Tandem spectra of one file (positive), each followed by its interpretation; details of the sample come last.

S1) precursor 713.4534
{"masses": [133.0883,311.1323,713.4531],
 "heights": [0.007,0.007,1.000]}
Likely formula C36H66O12 ([M+Na]+, ion C36H66NaO12+). Another ion of the same compound would help confirm this. Observed at 6.1 min.
Peak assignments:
  133.0883: C6H13O3+
  311.1323: C19H19O4+
  713.4531: C36H66NaO12+ precursor

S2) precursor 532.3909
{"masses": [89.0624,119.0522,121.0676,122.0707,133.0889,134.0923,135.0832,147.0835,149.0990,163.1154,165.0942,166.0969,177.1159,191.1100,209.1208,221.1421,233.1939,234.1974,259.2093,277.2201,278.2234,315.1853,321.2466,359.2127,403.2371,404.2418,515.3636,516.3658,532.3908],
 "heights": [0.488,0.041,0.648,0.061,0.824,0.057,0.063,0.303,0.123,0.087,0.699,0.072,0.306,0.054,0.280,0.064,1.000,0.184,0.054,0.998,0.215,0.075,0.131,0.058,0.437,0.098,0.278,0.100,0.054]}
Tentative composition C28H54NO8+. This scan alone may not settle the call. Observed at 6.8 min.
Peak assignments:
  135.0832: C9H11O+
  149.0990: C10H13O+
  165.0942: C10H13O2+
  191.1100: C12H15O2+
  209.1208: C12H17O3+
  221.1421: C10H21O5+
  233.1939: C16H25O+
  259.2093: C18H27O+
  277.2201: C18H29O2+
  315.1853: C16H27O6+
  359.2127: C18H31O7+
  403.2371: C20H35O8+
  515.3636: C28H51O8+ loss of NH3
  532.3908: C28H54NO8+ precursor

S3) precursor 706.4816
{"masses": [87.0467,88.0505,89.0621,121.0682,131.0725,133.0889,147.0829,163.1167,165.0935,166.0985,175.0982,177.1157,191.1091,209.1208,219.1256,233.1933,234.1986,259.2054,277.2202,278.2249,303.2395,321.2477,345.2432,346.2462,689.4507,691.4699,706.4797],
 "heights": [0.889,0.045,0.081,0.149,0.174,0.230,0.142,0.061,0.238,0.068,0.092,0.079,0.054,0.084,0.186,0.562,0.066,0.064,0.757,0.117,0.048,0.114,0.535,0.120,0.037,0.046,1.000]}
Ion formula C36H68NO12+; adduct and structure open. Observed at 7.1 min.
Peak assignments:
  89.0621: C4H9O2+
  131.0725: C6H11O3+
  147.0829: C10H11O+
  165.0935: C10H13O2+
  175.0982: C8H15O4+
  191.1091: C12H15O2+
  209.1208: C12H17O3+
  219.1256: C10H19O5+
  233.1933: C16H25O+
  259.2054: C18H27O+
  277.2202: C18H29O2+
  345.2432: C22H33O3+
  689.4507: C36H65O12+ loss of NH3
  706.4797: C36H68NO12+ precursor

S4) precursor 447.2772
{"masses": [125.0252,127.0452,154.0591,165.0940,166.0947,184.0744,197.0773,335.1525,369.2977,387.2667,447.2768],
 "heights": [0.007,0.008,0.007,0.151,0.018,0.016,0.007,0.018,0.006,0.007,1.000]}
Likely formula C24H40O6 ([M+Na]+, ion C24H40NaO6+). This scan alone may not settle the call. Observed at 7.3 min.
Peak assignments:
  125.0252: C6H5O3+
  165.0940: C10H13O2+
  335.1525: C16H24NaO6+
  447.2768: C24H40NaO6+ precursor

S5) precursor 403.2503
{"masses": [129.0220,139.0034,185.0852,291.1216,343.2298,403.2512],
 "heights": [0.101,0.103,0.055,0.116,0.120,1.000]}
Likely formula C22H36O5 ([M+Na]+, ion C22H36NaO5+). This scan alone may not settle the call. Observed at 7.4 min.
Peak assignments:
  291.1216: C14H20NaO5+
  403.2512: C22H36NaO5+ precursor

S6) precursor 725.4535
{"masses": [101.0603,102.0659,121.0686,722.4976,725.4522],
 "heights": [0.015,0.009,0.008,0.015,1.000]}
Tentative composition C43H67O5P2+. This scan alone may not settle the call. Observed at 7.4 min.

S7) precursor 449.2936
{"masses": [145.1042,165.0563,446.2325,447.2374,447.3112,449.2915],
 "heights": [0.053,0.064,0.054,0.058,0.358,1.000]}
Tentative composition C24H42NaO6+. Another ion of the same compound would help confirm this. Observed at 7.6 min.

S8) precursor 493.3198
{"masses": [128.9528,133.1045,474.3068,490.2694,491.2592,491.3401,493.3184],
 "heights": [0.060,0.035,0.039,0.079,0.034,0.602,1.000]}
Tentative composition C26H46NaO7+. Another ion of the same compound would help confirm this. Observed at 7.6 min.

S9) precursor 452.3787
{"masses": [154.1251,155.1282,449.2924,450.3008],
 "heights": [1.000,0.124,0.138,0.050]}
Ranked ion formulas (unconfirmed): C27H50NO4+ (47% of fragment height). Observed at 7.6 min.

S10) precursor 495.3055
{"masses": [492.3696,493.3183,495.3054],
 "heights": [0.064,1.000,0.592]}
Tentative composition C33H39N2O2+. This scan alone may not settle the call. Much of the strong signal is not assigned to this ion. Observed at 9.0 min.

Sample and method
Organism or sample type: Homo sapiens
Mass spectrometer: maXis
Preparation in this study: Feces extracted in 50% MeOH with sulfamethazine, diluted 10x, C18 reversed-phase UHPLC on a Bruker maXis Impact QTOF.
Method: C18 RP-UHPLC, Bruker maXis Impact
Clinical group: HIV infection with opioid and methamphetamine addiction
Treatment: with buffer
Extract: 50% methanol
Material: feces
Data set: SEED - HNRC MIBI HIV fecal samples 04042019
